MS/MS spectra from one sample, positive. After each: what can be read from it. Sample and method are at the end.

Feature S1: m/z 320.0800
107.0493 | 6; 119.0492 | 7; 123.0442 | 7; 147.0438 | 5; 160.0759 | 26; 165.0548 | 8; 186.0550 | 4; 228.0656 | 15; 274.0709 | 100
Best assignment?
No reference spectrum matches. Formula: undetermined. By mass alone: 123.0442 C7H7O2+, 107.0493 C7H7O+. Retention time: 5.9 min.

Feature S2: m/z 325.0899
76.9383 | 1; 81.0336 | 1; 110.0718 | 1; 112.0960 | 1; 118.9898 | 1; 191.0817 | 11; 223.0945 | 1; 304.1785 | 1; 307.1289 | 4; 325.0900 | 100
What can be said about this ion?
Composition C13H18NaO8+; not identified further. This ion alone may not settle the call. Retention time: 6.1 min.

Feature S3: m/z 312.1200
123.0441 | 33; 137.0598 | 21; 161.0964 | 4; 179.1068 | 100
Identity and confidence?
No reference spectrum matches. Tentative formulas, best first: C16H19NNaO4+ (score 0.34, explains 97%); C13H18N3O6+ (score 0.20, explains 94%); C11H23NO7P+ (score 0.12, explains 94%). By mass alone: 123.0441 C7H7O2+. Retention time: 6.1 min.

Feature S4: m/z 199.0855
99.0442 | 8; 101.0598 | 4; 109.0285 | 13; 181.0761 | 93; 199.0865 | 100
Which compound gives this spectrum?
Tentative composition C12H11N2O+. A better scan would help confirm this. Confidence 0.66. Retention time: 6.2 min.
Fragment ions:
- 199.0865: precursor
- 181.0761: C12H9N2+

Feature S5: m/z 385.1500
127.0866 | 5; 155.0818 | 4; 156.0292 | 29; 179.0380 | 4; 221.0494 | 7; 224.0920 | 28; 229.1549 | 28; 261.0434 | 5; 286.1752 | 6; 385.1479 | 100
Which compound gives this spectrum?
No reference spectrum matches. Formula: undetermined. By mass alone: 155.0818 C7H11N2O2+, 127.0866 C6H11N2O+. Retention time: 6.2 min.

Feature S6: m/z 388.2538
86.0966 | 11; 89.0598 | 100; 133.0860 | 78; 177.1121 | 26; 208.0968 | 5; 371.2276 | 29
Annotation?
[M+NH4]+ of C16H34O9, probably Octaethylene glycol, OCCOCCOCCOCCOCCOCCOCCOCCO. Class: Organooxygen compounds. Confidence 0.90. Retention time: 6.1 min.
Fragment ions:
- 371.2276: C16H35O9+
- 208.0968: C11H14NO3+
- 177.1121: C8H17O4+ from *CCOCCOCCOCCO
- 133.0860: C6H13O3+ from *CCOCCOCCO
- 89.0598: C4H9O2+ from *CCOCCO
Candidates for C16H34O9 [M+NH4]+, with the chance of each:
- 0.90 Octaethylene glycol, OCCOCCOCCOCCOCCOCCOCCOCCO
- 0.10 none of these

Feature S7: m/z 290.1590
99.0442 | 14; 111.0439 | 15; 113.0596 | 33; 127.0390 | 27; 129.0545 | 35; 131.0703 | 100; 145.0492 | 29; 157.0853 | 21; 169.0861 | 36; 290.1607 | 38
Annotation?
Likely formula C13H20O6 ([M+NH4]+, ion C13H24NO6+). A better scan would help confirm this. Confidence 0.79. Retention time: 6.0 min.
Fragment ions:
- 290.1607: precursor
- 169.0861: C9H13O3+
- 157.0853: C8H13O3+
- 145.0492: C6H9O4+
- 131.0703: C6H11O3+
- 129.0545: C6H9O3+
- 127.0390: C6H7O3+
- 113.0596: C6H9O2+
- 111.0439: C6H7O2+
- 99.0442: C5H7O2+
Candidates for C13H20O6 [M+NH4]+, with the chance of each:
- 0.04 6,8-dioxotridecanedioic acid, O=C(O)CCCCC(=O)CC(=O)CCCCC(=O)O
- 0.03 CCC1CC(=O)OC(C)CC(=O)OC(C)CC(=O)O1
- 0.03 CC(C)(CC(=O)CC(=O)CC(C)(C)C(=O)O)C(=O)O (in silico)
- 0.90 none of these

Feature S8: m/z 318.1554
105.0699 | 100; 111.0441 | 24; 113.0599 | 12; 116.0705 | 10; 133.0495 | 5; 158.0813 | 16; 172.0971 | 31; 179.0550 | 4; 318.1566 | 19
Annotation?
Tentative composition C15H20N5O3+. This spectrum alone may not be enough to confirm it. Confidence 0.66. Retention time: 6.3 min.
Fragment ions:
- 318.1566: precursor
- 172.0971: C8H14NO3+
- 158.0813: C7H12NO3+
- 116.0705: C5H10NO2+
- 113.0599: C6H9O2+
- 111.0441: C6H7O2+
- 105.0699: C8H9+
Candidates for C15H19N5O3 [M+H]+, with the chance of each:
- 0.34 N-(1H-indolyl-3-carbonyl)-arginine (2), N=C(N)NCCCC(NC(=O)c1c[nH]c2ccccc12)C(=O)O
- 0.66 none of these

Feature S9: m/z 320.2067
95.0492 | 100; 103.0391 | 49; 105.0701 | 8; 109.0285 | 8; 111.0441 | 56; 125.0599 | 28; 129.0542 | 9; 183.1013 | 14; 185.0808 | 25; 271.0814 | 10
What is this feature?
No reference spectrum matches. Tentative formulas, best first: C15H30NO6+ (score 0.45, explains 78%). By mass alone: 111.0441 C6H7O2+, 109.0285 C6H5O2+, 105.0701 C8H9+, 103.0391 C4H7O3+, 95.0492 C6H7O+. Retention time: 6.2 min.

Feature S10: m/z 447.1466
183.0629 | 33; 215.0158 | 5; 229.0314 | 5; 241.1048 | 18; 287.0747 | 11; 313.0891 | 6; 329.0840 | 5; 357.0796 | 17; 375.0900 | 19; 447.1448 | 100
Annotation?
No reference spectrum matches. Formula: undetermined. Retention time: 6.0 min.

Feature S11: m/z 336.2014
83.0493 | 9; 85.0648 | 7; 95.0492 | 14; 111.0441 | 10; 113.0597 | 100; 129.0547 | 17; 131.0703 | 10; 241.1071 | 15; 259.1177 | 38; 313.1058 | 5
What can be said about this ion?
Tentative composition C15H30NO7+. Confidence 0.77. Retention time: 6.0 min.
Fragment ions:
- 259.1177: C12H19O6+
- 241.1071: C12H17O5+
- 131.0703: C6H11O3+
- 129.0547: C6H9O3+
- 113.0597: C6H9O2+
- 111.0441: C6H7O2+
- 95.0492: C6H7O+
- 85.0648: C5H9O+
- 83.0493: C5H7O+

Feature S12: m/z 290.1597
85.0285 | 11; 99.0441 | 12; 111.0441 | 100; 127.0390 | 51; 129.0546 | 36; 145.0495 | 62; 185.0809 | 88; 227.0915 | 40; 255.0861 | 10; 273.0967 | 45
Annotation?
Likely formula C13H20O6 ([M+NH4]+, ion C13H24NO6+). Confidence 0.78. Retention time: 6.4 min.
Fragment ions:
- 227.0915: C11H15O5+
- 185.0809: C9H13O4+
- 145.0495: C6H9O4+
- 129.0546: C6H9O3+
- 127.0390: C6H7O3+
- 111.0441: C6H7O2+
- 99.0441: C5H7O2+
- 85.0285: C4H5O2+

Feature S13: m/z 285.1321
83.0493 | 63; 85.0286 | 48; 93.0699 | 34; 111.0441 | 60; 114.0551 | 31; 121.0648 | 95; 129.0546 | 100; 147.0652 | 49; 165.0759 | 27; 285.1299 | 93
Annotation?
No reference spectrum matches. Formula: undetermined. By mass alone: 129.0546 C6H9O3+, 121.0648 C8H9O+, 114.0551 C5H8NO2+, 111.0441 C6H7O2+, 93.0699 C7H9+, 85.0286 C4H5O2+, 83.0493 C5H7O+. Retention time: 6.4 min.

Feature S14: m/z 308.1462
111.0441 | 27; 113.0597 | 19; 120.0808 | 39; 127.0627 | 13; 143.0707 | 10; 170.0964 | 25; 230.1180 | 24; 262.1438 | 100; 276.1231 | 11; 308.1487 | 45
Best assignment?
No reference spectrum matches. Formula: undetermined. By mass alone: 170.0964 C12H12N+, 143.0707 C7H11O3+, 120.0808 C8H10N+, 113.0597 C6H9O2+, 111.0441 C6H7O2+. Retention time: 6.1 min.

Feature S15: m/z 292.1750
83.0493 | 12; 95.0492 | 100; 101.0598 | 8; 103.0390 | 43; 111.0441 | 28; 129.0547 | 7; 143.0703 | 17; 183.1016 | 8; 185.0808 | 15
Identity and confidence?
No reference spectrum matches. Tentative formulas, best first: C13H26NO6+ (score 0.56, explains 80%). If C13H26NO6+: fragments: 183.1016 C10H15O3+, 143.0703 C7H11O3+, 129.0547 C6H9O3+, 111.0441 C6H7O2+, 103.0390 C4H7O3+, 101.0598 C5H9O2+, 95.0492 C6H7O+, 83.0493 C5H7O+. Retention time: 6.2 min.

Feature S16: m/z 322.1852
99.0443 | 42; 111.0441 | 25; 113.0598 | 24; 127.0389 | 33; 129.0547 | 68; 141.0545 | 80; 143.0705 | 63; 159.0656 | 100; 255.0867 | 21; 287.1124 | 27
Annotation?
Tentative composition C14H28NO7+. This ion alone may not settle the call. Confidence 0.54. Retention time: 6.1 min.
Fragment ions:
- 159.0656: C7H11O4+
- 143.0705: C7H11O3+
- 141.0545: C7H9O3+
- 129.0547: C6H9O3+
- 127.0389: C6H7O3+
- 113.0598: C6H9O2+
- 111.0441: C6H7O2+
- 99.0443: C5H7O2+

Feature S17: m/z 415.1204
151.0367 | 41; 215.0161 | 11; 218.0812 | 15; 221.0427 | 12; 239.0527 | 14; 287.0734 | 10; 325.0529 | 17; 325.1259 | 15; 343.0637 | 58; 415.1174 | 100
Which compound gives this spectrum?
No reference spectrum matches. Tentative formulas, best first: C16H24NaO11+ (score 0.19, explains 94%). Retention time: 6.2 min.

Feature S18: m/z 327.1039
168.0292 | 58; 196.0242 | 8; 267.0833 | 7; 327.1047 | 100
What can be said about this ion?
Tentative composition C13H20NaO8+. A better scan would help confirm this. Retention time: 6.0 min.

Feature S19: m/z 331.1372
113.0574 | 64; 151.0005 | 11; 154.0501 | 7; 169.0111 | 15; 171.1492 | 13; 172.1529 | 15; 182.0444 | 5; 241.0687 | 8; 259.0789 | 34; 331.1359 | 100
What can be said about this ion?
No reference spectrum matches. Formula: undetermined. By mass alone: 154.0501 C7H8NO3+. Retention time: 6.1 min.

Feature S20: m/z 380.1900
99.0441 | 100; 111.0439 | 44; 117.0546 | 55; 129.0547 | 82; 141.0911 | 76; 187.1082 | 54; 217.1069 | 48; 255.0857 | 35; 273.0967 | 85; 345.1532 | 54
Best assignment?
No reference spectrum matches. Formula: undetermined. Precursor loses H2O + NH3 to 345.1532. By mass alone: 141.0911 C8H13O2+, 129.0547 C6H9O3+, 117.0546 C5H9O3+, 99.0441 C5H7O2+. Retention time: 6.4 min.

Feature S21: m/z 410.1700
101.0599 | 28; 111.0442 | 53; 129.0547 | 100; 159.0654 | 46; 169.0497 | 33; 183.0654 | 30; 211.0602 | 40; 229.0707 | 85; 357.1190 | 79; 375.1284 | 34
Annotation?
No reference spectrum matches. Formula: undetermined. By mass alone: 129.0547 C6H9O3+, 111.0442 C6H7O2+, 101.0599 C5H9O2+. Retention time: 6.1 min.

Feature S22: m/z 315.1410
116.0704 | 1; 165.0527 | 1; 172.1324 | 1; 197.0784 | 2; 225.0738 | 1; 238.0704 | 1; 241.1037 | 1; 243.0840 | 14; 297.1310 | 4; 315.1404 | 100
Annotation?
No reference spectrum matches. Tentative formulas, best first: C13H24NaO7+ (score 0.62, explains 67%). If right, neutral C13H24O7, [M+Na]+. If C13H24NaO7+: fragments: 297.1310 C13H22NaO6+, 243.0840 C9H16NaO6+, 241.1037 C10H18NaO5+, 225.0738 C9H14NaO5+, 197.0784 C8H14NaO4+, 165.0527 C7H10NaO3+. Precursor loses H2O to 297.1310. Retention time: 6.1 min.

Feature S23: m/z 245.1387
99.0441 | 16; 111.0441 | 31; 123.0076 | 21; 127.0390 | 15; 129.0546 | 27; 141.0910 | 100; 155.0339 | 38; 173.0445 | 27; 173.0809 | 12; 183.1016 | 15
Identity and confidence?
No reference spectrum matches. Formula: undetermined. By mass alone: 141.0910 C8H13O2+, 129.0546 C6H9O3+, 127.0390 C6H7O3+, 111.0441 C6H7O2+, 99.0441 C5H7O2+. Retention time: 6.3 min.

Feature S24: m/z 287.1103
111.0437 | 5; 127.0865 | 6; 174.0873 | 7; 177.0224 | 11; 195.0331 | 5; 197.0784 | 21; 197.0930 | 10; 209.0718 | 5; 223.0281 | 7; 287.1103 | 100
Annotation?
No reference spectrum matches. Formula: undetermined. Retention time: 6.0 min.

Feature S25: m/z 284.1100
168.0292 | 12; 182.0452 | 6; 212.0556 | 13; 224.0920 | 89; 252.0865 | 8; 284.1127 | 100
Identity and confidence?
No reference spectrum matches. Tentative formulas, best first: C11H19NNaO6+ (score 0.08, explains 67%). Retention time: 6.1 min.

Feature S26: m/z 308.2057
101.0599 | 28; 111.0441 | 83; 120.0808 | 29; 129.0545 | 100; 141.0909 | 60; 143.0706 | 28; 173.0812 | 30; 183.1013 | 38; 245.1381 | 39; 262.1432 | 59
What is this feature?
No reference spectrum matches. Formula: undetermined. By mass alone: 120.0808 C8H10N+, 101.0599 C5H9O2+. Retention time: 6.3 min.

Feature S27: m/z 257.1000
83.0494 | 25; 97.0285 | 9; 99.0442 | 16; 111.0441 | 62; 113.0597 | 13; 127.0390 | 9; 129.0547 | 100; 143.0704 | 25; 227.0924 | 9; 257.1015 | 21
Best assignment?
The ion at 129.0547 would be the monomer if this is a proton-bound dimer. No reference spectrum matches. Tentative formulas, best first: C10H18NaO6+ (score 0.18, explains 85%). By mass alone: 143.0704 C7H11O3+, 129.0547 C6H9O3+, 127.0390 C6H7O3+, 113.0597 C6H9O2+, 111.0441 C6H7O2+, 99.0442 C5H7O2+, 83.0494 C5H7O+. Retention time: 6.3 min.

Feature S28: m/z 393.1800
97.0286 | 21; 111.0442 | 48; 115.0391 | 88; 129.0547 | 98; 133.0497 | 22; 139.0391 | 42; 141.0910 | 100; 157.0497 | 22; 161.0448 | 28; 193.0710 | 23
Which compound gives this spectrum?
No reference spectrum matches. Tentative formulas, best first: C15H29N4O6S+ (score 0.18, explains 100%). By mass alone: 141.0910 C8H13O2+, 139.0391 C7H7O3+, 129.0547 C6H9O3+, 115.0391 C5H7O3+, 111.0442 C6H7O2+, 97.0286 C5H5O2+. Retention time: 6.0 min.

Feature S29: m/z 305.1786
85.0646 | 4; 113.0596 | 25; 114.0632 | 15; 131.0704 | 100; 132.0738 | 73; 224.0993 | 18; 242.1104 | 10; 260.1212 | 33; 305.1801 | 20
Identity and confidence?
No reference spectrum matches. Formula: undetermined. Precursor loses C2H7N to 260.1212. By mass alone: 131.0704 C6H11O3+. Retention time: 6.2 min.

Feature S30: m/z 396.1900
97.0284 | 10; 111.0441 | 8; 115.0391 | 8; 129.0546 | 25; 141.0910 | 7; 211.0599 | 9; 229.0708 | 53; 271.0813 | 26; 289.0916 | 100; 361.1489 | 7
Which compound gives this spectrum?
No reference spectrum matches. Formula: undetermined. By mass alone: 141.0910 C8H13O2+, 129.0546 C6H9O3+, 115.0391 C5H7O3+, 111.0441 C6H7O2+, 97.0284 C5H5O2+. Retention time: 5.9 min.

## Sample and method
Sample origin: Serratia plymuthica
Instrument: Q-Exactive
Preparation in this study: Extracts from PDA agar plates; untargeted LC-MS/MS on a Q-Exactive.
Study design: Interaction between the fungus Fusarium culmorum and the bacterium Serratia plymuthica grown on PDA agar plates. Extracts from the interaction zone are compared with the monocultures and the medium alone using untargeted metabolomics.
Sample: medium: PDA agar; treatment: monoculture
Title: Fusarium - Serratia Interaction
Accession: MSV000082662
